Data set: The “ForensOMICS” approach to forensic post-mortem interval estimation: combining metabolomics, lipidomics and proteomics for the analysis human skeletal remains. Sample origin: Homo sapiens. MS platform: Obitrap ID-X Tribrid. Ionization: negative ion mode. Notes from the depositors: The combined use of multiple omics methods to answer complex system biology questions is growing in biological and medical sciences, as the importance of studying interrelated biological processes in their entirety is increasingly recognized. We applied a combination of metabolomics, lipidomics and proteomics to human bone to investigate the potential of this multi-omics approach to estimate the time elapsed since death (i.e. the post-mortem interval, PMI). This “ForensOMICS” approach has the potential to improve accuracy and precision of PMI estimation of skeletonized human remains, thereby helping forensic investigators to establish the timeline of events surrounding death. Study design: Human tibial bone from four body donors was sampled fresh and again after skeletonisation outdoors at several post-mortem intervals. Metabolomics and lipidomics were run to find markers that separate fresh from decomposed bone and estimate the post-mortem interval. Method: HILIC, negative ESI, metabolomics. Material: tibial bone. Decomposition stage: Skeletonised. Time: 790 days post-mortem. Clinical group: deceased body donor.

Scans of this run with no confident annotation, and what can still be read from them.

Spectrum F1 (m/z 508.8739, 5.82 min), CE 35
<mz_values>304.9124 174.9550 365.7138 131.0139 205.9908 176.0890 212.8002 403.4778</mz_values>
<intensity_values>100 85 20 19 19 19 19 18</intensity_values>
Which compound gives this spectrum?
Likely inorganic or metal-containing ion. Confidence 0.65. The spectrum may be mixed.

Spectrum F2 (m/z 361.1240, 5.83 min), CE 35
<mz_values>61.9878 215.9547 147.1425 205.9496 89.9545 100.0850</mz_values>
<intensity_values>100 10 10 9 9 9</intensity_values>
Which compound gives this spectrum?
Tentative formulas, best first: C14H21N2O9- 0.11. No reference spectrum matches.

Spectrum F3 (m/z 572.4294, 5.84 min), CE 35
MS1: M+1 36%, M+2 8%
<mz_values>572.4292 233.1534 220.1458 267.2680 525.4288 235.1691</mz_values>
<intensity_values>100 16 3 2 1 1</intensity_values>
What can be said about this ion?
Ion formula probably C35H58NO5-. Confidence 0.52.
Assigned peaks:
  233.1534 = C15H21O2-
  235.1691 = C15H23O2-
  267.2680 = C18H35O-
  572.4292 = precursor

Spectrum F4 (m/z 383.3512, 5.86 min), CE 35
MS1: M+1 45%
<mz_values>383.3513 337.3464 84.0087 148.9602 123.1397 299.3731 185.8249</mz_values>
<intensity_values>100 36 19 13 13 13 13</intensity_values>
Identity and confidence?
Ion formula probably C24H47O3-. A better scan would help confirm this.

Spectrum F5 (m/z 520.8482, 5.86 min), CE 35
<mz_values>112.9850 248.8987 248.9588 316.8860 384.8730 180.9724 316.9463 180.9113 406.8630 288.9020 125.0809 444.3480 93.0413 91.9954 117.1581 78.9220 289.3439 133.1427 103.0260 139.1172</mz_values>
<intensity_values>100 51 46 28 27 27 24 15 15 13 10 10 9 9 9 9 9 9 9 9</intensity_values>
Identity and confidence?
Likely inorganic or metal-containing ion. Confidence 0.80. The spectrum may be mixed.

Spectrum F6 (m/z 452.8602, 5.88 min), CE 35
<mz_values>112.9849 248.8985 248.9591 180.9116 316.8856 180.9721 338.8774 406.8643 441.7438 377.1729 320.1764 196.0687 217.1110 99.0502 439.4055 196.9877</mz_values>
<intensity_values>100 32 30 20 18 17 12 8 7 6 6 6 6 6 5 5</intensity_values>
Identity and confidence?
Likely inorganic or metal-containing ion. Confidence 0.80. The spectrum may be mixed.

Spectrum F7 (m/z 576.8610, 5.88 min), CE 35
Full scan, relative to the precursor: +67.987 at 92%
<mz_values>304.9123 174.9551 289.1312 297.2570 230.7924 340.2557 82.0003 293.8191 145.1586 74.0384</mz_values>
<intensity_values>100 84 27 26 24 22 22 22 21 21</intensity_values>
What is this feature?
Likely inorganic or metal-containing ion. A better scan would help confirm this. Confidence 0.78.

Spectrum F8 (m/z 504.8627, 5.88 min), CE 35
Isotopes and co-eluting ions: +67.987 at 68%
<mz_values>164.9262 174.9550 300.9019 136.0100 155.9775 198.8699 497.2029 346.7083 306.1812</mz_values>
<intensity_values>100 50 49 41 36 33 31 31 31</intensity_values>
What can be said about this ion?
Likely inorganic or metal-containing ion. Confidence 0.65.

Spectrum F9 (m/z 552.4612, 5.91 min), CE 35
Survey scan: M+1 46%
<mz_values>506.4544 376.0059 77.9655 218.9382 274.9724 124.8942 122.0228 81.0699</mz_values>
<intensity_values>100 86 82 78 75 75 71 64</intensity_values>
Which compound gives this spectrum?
Ion formula probably C33H62NO5-. Some main peaks are unassigned, so the spectrum may be mixed.

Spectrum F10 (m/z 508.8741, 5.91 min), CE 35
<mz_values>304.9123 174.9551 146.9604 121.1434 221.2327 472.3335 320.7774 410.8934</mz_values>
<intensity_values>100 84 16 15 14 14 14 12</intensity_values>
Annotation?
Likely inorganic or metal-containing ion. Confidence 0.80. The spectrum may be mixed.

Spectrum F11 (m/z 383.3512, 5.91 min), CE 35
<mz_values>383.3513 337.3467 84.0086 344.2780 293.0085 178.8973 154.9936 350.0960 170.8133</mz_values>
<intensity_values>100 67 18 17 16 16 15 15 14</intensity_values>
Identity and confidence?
Ion formula probably C24H47O3-. A better scan would help confirm this.

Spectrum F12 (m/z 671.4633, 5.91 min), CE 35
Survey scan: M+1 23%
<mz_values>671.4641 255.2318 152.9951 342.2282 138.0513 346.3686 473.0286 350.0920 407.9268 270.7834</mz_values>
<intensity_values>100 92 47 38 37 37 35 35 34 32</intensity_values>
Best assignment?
Ion formula C37H68O8P-; adduct and structure open. A better scan would help confirm this.

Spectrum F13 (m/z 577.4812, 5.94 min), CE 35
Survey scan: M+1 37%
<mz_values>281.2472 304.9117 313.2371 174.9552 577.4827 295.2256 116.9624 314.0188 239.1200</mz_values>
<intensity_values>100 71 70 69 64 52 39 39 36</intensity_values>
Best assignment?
Ion C36H65O5-, likely [M-H]- of C36H66O5; structure open.

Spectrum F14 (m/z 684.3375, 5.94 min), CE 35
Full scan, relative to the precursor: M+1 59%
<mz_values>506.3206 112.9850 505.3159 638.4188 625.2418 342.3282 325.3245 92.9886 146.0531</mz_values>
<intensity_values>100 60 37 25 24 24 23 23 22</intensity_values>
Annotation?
Tentative formulas, best first: C42H48F2NO3S- 0.16; C39H49F3NO4S- 0.08. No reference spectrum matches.

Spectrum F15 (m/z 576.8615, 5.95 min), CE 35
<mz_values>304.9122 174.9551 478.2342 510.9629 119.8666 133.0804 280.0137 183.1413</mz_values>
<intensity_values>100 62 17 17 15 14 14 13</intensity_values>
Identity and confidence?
Likely inorganic or metal-containing ion. Confidence 0.65. The spectrum may be mixed.
